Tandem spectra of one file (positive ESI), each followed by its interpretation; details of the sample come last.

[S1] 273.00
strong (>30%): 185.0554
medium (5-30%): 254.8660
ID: Likely inorganic or metal-containing ion. A better scan would help confirm this. Confidence 0.78. Eluted at 132 s.

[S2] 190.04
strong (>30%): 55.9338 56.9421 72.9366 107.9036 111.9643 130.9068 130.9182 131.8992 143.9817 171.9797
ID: Likely inorganic or metal-containing ion. A better scan would help confirm this. Confidence 0.78. Eluted at 133 s.

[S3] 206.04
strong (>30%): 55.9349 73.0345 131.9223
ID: Likely inorganic or metal-containing ion. A better scan would help confirm this. Confidence 0.78. Eluted at 133 s.

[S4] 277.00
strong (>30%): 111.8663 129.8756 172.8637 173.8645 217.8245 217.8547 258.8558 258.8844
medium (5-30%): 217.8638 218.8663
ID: Likely inorganic or metal-containing ion. Confidence 0.80. Eluted at 134 s.

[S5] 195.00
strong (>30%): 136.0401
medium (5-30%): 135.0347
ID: Likely inorganic or metal-containing ion. A better scan would help confirm this. Confidence 0.78. Eluted at 134 s.

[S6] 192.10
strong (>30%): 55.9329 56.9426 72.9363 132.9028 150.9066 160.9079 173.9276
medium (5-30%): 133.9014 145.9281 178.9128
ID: Likely inorganic or metal-containing ion. Confidence 0.80. Eluted at 136 s.

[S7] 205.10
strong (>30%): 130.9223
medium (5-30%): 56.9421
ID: Likely inorganic or metal-containing ion. A better scan would help confirm this. Confidence 0.78. Eluted at 136 s.

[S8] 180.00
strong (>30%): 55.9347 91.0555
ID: Likely inorganic or metal-containing ion. A better scan would help confirm this. Confidence 0.78. Eluted at 137 s.

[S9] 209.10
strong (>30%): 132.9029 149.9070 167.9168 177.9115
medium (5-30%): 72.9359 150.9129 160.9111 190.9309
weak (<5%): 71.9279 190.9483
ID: Likely inorganic or metal-containing ion. Confidence 0.80. Eluted at 137 s.

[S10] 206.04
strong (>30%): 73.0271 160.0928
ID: Likely inorganic or metal-containing ion. A better scan would help confirm this. Confidence 0.78. Eluted at 138 s.

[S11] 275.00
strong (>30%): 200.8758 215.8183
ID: Likely inorganic or metal-containing ion. A better scan would help confirm this. Confidence 0.78. Eluted at 140 s.

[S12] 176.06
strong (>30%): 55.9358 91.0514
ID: Likely inorganic or metal-containing ion. A better scan would help confirm this. Confidence 0.78. Eluted at 140 s.

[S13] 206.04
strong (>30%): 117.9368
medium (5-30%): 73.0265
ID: Likely inorganic or metal-containing ion. A better scan would help confirm this. Confidence 0.78. Eluted at 141 s.

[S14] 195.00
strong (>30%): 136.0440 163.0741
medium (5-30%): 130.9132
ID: Likely inorganic or metal-containing ion. A better scan would help confirm this. Confidence 0.78. Eluted at 142 s.

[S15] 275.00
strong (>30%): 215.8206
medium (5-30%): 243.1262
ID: Likely inorganic or metal-containing ion. A better scan would help confirm this. Confidence 0.78. Eluted at 142 s.

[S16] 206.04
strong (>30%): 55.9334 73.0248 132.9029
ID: Likely inorganic or metal-containing ion. A better scan would help confirm this. Confidence 0.78. Eluted at 143 s.

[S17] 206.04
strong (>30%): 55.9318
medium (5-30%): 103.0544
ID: Likely inorganic or metal-containing ion. A better scan would help confirm this. Confidence 0.78. Eluted at 146 s.

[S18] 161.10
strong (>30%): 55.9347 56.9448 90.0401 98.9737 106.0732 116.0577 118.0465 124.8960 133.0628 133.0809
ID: Likely inorganic or metal-containing ion. A better scan would help confirm this. Confidence 0.78. Eluted at 146 s.

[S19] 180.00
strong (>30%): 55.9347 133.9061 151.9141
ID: Likely inorganic or metal-containing ion. A better scan would help confirm this. Confidence 0.78. Eluted at 147 s.

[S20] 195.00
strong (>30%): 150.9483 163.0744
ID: Likely inorganic or metal-containing ion. A better scan would help confirm this. Confidence 0.78. Eluted at 147 s.

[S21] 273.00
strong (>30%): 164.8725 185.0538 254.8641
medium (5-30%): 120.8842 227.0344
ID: Likely inorganic or metal-containing ion. Confidence 0.80. Eluted at 148 s.

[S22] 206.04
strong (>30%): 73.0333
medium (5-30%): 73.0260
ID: Likely inorganic or metal-containing ion. A better scan would help confirm this. Confidence 0.78. Eluted at 148 s.

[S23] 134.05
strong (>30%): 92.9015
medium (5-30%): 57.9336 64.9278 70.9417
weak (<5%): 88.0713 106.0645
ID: Likely inorganic or metal-containing ion. Confidence 0.80. Eluted at 148 s.

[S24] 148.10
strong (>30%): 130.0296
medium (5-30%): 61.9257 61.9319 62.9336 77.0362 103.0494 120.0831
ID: Likely inorganic or metal-containing ion. A better scan would help confirm this. Confidence 0.78. Eluted at 148 s.

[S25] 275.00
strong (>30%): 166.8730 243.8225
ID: Likely inorganic or metal-containing ion. A better scan would help confirm this. Confidence 0.78. Eluted at 150 s.

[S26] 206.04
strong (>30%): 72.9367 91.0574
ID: Likely inorganic or metal-containing ion. A better scan would help confirm this. Confidence 0.78. Eluted at 151 s.

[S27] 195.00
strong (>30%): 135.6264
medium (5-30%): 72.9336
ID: Likely inorganic or metal-containing ion. A better scan would help confirm this. Confidence 0.78. Eluted at 152 s.

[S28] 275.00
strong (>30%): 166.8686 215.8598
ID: Likely inorganic or metal-containing ion. A better scan would help confirm this. Confidence 0.78. Eluted at 153 s.

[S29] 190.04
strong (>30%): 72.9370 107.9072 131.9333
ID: Likely inorganic or metal-containing ion. A better scan would help confirm this. Confidence 0.78. Eluted at 153 s.

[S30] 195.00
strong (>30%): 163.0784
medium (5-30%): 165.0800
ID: Likely inorganic or metal-containing ion. A better scan would help confirm this. Confidence 0.78. Eluted at 155 s.

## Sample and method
Instrument: ABI Sciex 5600 TripleTOF
Run type: standard
Sample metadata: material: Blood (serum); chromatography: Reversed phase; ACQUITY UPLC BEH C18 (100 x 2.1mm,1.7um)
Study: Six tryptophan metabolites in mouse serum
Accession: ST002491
